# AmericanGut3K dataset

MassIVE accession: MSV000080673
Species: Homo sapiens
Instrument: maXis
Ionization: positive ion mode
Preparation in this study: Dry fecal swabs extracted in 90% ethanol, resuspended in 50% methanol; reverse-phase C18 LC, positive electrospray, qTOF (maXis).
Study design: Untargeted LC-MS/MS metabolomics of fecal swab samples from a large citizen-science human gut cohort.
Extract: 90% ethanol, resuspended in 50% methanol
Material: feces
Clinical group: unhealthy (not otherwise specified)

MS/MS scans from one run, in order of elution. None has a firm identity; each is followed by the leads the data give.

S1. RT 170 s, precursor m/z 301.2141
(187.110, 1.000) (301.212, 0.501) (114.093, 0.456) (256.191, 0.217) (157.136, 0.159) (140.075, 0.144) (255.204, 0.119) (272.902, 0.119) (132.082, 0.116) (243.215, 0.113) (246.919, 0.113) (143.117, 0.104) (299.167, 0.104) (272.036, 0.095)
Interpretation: Small ions: 114.093 C6H12NO+.

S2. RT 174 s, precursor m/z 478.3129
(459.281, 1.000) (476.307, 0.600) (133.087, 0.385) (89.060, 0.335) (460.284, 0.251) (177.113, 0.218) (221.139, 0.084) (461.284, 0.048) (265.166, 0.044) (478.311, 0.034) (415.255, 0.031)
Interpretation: Small ions: 133.087 C6H13O3+, 89.060 C4H9O2+. Commonly read as 133.087 (polyethylene glycol unit), 89.060 (polyethylene glycol unit), though other structures fit.

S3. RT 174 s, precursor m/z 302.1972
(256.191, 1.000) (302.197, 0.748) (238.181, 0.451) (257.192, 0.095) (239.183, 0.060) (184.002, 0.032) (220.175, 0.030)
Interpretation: Ranked ion formulas (unconfirmed): C15H28NO5+ (40% of fragment height). The first would be C15H27NO5 as [M+H]+. Under C15H28NO5+: fragments: 256.191 C14H26NO3+, 238.181 C14H24NO2+. Mass differences fit CH2O2 to 256.191, CH2O2 + H2O to 238.181.

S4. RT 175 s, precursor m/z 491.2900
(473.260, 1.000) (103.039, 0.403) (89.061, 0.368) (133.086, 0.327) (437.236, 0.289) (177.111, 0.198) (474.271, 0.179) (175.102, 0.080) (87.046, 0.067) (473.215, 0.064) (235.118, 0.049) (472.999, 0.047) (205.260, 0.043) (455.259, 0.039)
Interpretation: Tentative composition C28H44O5P+. The call may need more than this one scan.

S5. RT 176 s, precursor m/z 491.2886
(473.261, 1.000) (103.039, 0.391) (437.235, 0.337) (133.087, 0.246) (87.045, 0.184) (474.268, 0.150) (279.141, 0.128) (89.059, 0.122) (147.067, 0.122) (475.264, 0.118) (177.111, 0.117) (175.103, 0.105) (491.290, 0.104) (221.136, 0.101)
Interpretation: Small ions: 133.087 C6H13O3+, 103.039 C4H7O3+, 89.059 C4H9O2+, 87.045 C4H7O2+. Commonly read as 133.087 (polyethylene glycol unit), though other structures fit.

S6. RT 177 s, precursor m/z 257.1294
(121.066, 1.000)[C8H9O+] (257.128, 0.959)[C15H17N2O2+ (precursor)] (233.048, 0.323) (245.918, 0.150) (239.155, 0.123) (128.113, 0.097) (184.988, 0.097) (166.161, 0.094) (253.945, 0.091) (253.043, 0.082) (123.117, 0.079) (138.987, 0.079) (154.079, 0.073) (205.088, 0.073)
Interpretation: Tentative composition C15H17N2O2+.

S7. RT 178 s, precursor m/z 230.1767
(184.170, 1.000)[C11H22NO+] (230.176, 0.439)[C12H24NO3+ (precursor)] (166.160, 0.118) (185.175, 0.110) (119.093, 0.034) (84.081, 0.032) (111.101, 0.032) (156.176, 0.032) (173.062, 0.030)
Interpretation: Tentative composition C12H24NO3+. This scan alone may not settle the call.

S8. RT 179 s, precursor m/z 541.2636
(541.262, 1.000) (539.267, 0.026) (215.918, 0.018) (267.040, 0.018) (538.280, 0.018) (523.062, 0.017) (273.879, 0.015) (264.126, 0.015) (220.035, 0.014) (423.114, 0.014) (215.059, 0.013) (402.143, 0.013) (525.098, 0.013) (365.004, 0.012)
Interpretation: Tentative composition C22H46KO12+. This scan alone may not settle the call.

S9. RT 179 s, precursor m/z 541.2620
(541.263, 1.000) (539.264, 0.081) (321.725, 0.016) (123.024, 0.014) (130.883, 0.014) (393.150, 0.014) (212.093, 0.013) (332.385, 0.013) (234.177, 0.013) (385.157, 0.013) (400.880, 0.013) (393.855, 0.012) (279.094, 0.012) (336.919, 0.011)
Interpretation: Tentative composition C22H46KO12+. This scan alone may not settle the call.

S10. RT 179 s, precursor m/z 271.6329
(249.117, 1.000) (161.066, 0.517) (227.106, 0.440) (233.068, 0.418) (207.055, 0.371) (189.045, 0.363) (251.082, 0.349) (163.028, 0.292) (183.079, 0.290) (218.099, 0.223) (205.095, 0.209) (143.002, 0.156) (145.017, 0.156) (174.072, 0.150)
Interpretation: Unknown.

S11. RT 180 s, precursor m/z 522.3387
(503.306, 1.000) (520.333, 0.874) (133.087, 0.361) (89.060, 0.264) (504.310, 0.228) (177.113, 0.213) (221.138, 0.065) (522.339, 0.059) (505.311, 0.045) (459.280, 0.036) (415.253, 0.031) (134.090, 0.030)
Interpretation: Small ions: 133.087 C6H13O3+, 89.060 C4H9O2+. Commonly read as 133.087 (polyethylene glycol unit), 89.060 (polyethylene glycol unit), though other structures fit.

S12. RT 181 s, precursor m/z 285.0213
(156.012, 1.000)[C6H6NO2S+] (285.021, 0.405)[C10H10ClN4O2S+ (precursor)] (108.044, 0.307)[C6H6NO+] (92.049, 0.204)[C6H6N+] (157.012, 0.044) (130.019, 0.032)
Interpretation: Likely Sulfachloropyridazine, Nc1ccc(S(=O)(=O)Nc2ccc(Cl)nn2)cc1 (C10H9ClN4O2S, [M+H]+). Class: Benzene and substituted derivatives.
Candidates for C10H9ClN4O2S [M+H]+, with the chance of each: Sulfachloropyridazine, Nc1ccc(S(=O)(=O)Nc2ccc(Cl)nn2)cc1, p=0.88 | Sulfaclozine, Nc1ccc(S(=O)(=O)Nc2cncc(Cl)n2)cc1, p=0.04 | something else, p=0.08

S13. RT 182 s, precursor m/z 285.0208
(156.013, 1.000)[C6H6NO2S+] (285.021, 0.473)[C10H10ClN4O2S+ (precursor)] (92.050, 0.260)[C6H6N+] (108.045, 0.163)[C6H6NO+] (86.096, 0.059) (247.106, 0.055) (283.108, 0.051) (265.172, 0.047) (256.083, 0.043) (157.006, 0.042) (267.068, 0.040) (219.045, 0.039) (100.080, 0.037) (158.011, 0.037)
Interpretation: [M+H]+ of C10H9ClN4O2S; best candidate, uncertain: Sulfachloropyridazine, Nc1ccc(S(=O)(=O)Nc2ccc(Cl)nn2)cc1. Class: Benzene and substituted derivatives.
Candidates for C10H9ClN4O2S [M+H]+, with the chance of each: Sulfachloropyridazine, Nc1ccc(S(=O)(=O)Nc2ccc(Cl)nn2)cc1, p=0.56 | Sulfaclozine, Nc1ccc(S(=O)(=O)Nc2cncc(Cl)n2)cc1, p=0.26 | sulfachlorpyrazine, Nc1ccc(S(=O)(=O)Nc2cnc(Cl)cn2)cc1, p=0.03 | something else, p=0.15

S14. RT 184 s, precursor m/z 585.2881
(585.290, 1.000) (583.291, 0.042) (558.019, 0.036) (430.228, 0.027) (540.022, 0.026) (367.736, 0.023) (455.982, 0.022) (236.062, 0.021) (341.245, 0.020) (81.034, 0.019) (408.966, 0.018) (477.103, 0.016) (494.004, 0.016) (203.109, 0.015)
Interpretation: Tentative composition C24H50KO13+. This scan alone may not settle the call.

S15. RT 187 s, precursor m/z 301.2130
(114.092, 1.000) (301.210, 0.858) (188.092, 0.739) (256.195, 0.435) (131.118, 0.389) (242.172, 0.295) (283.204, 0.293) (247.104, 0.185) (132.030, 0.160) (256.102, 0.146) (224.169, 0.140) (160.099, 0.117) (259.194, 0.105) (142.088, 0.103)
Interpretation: Small ions: 114.092 C6H12NO+.

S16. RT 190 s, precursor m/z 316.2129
(270.207, 1.000)[C15H28NO3+] (316.213, 0.971)[C16H30NO5+ (precursor)] (252.196, 0.227)[C15H26NO2+] (271.212, 0.183) (89.061, 0.169)[C4H9O2+] (166.090, 0.134) (233.070, 0.085) (293.146, 0.073) (144.080, 0.071) (184.131, 0.068) (196.094, 0.067) (314.168, 0.048) (188.101, 0.046) (263.125, 0.045)
Interpretation: Ion C16H30NO5+, likely [M+H]+ of C16H29NO5; structure open. Class: Carboxylic acids and derivatives.

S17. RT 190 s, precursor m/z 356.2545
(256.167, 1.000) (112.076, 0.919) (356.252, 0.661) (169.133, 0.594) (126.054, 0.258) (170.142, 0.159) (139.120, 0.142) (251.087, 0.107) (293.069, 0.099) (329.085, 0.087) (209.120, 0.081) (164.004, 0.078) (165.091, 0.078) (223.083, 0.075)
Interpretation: Not annotated.

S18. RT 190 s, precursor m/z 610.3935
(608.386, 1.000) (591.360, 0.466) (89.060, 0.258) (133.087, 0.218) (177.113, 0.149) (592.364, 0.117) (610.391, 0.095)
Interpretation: [M+NH4]+ of C26H54O14; best candidate, uncertain: HO-PEG13-OH, OCCOCCOCCOCCOCCOCCOCCOCCOCCOCCOCCOCCOCCO. What was isolated is the M+2 isotope of that ion.

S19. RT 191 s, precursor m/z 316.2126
(270.206, 1.000)[C15H28NO3+] (316.212, 0.657)[C16H30NO5+ (precursor)] (252.197, 0.338)[C15H26NO2+] (166.087, 0.085)[C9H12NO2+] (89.062, 0.083) (271.210, 0.075) (184.133, 0.061)[C10H18NO2+] (188.102, 0.054) (298.197, 0.045) (253.200, 0.040) (307.179, 0.036) (233.063, 0.035) (174.070, 0.033) (218.104, 0.032)
Interpretation: Ion C16H30NO5+, likely [M+H]+ of C16H29NO5; structure open. This scan alone may not settle the call.

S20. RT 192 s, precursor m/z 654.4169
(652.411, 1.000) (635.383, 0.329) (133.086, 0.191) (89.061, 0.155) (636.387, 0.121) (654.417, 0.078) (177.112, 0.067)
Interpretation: [M+NH4]+ of C28H58O15; best candidate, uncertain: HO-PEG14-OH, OCCOCCOCCOCCOCCOCCOCCOCCOCCOCCOCCOCCOCCOCCO. What was isolated is the M+2 isotope of that ion.

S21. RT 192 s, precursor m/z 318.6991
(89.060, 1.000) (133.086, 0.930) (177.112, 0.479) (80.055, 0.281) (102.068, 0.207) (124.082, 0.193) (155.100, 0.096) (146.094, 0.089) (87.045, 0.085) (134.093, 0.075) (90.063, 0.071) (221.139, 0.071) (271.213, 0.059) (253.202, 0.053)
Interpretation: Small ions: 89.060 C4H9O2+, 87.045 C4H7O2+. Commonly read as 89.060 (polyethylene glycol unit), though other structures fit.

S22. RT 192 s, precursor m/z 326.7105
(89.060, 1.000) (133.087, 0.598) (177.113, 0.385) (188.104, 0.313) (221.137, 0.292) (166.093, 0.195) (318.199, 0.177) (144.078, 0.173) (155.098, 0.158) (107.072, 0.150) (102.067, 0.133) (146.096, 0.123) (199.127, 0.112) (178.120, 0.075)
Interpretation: Small ions: 89.060 C4H9O2+. Commonly read as 89.060 (polyethylene glycol unit), though other structures fit.

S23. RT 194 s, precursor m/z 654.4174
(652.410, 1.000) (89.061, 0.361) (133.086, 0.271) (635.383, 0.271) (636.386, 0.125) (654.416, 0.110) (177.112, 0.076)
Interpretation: Likely HO-PEG14-OH, OCCOCCOCCOCCOCCOCCOCCOCCOCCOCCOCCOCCOCCOCCO (C28H58O15, [M+NH4]+). What was isolated is the M+2 isotope of that ion.

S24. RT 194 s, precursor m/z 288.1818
(174.076, 1.000)[C7H12NO4+] (242.176, 0.401)[C13H24NO3+] (288.179, 0.308)[C14H26NO5+ (precursor)] (128.072, 0.225) (132.101, 0.205) (198.187, 0.176)[C12H24NO+] (98.098, 0.158)[C6H12N+] (244.196, 0.133) (251.998, 0.124) (147.074, 0.115) (144.105, 0.109) (179.005, 0.107) (95.085, 0.095)[C7H11+] (139.075, 0.095)[C8H11O2+]
Interpretation: Ion C14H26NO5+, likely [M+H]+ of C14H25NO5; structure open. This scan alone may not settle the call.

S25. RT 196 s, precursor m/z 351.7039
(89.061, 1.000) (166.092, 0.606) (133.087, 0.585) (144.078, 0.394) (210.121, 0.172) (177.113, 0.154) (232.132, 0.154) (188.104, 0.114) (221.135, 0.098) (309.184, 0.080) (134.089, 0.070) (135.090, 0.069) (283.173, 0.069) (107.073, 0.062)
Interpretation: Small ions: 133.087 C6H13O3+, 89.061 C4H9O2+. Commonly read as 133.087 (polyethylene glycol unit), 89.061 (polyethylene glycol unit), though other structures fit.

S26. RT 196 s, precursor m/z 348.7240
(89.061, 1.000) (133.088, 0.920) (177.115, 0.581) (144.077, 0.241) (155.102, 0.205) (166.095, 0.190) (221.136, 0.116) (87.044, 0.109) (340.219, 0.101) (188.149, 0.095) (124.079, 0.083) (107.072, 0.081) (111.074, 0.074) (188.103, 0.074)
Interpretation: Small ions: 144.077 C5H10N3O2+, 89.061 C4H9O2+, 87.044 C4H7O2+. Commonly read as 89.061 (polyethylene glycol unit), though other structures fit.

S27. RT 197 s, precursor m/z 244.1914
(198.186, 1.000)[C12H24NO+] (244.193, 0.329)[C13H26NO3+ (precursor)] (199.189, 0.192) (130.123, 0.082)[C7H16NO+] (142.124, 0.080) (228.129, 0.054) (77.007, 0.041) (170.190, 0.038) (188.239, 0.036) (95.085, 0.034) (170.069, 0.033) (198.069, 0.033) (116.991, 0.032) (172.037, 0.032)
Interpretation: Tentative composition C13H26NO3+. This scan alone may not settle the call.

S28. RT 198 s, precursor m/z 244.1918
(198.185, 1.000)[C12H24NO+] (244.192, 0.827)[C13H26NO3+ (precursor)] (199.189, 0.255) (180.173, 0.092) (130.124, 0.060)[C7H16NO+] (95.086, 0.044)[C7H11+] (127.112, 0.044)[C8H15O+] (206.133, 0.041) (132.106, 0.038) (209.056, 0.035) (218.913, 0.034) (210.048, 0.032) (112.106, 0.030) (222.067, 0.030)
Interpretation: Tentative composition C13H26NO3+. This scan alone may not settle the call.

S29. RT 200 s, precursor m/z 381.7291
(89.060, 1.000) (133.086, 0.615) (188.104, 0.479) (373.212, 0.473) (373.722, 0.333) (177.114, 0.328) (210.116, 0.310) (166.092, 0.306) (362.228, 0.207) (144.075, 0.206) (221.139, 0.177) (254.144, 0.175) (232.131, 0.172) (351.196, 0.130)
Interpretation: Small ions: 89.060 C4H9O2+. Commonly read as 89.060 (polyethylene glycol unit), though other structures fit.
